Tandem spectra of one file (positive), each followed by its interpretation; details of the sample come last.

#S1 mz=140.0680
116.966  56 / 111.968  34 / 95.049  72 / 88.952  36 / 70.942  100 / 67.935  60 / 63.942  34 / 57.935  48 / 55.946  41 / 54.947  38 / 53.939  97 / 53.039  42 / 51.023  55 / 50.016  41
Composition C5H11NNaO2+; not identified further. This ion alone may not settle the call. Some main peaks are unassigned, so the spectrum may be mixed. tR 12 s.

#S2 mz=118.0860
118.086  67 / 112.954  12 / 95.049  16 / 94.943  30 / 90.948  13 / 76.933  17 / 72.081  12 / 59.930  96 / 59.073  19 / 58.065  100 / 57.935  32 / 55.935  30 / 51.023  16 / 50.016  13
Composition C5H12NO2+; not identified further. Some main peaks are unassigned, so the spectrum may be mixed. tR 13 s.

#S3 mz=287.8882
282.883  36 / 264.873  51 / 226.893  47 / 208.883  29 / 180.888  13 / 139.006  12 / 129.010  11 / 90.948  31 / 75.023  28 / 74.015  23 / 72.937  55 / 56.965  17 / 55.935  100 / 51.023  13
Likely inorganic or metal-containing ion. (p = 0.65). tR 15 s.

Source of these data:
Organism or sample type: Homo sapiens
Mass spectrometer: Q Exactive
Clinical group: first episode psychosis
Material: plasma
Study: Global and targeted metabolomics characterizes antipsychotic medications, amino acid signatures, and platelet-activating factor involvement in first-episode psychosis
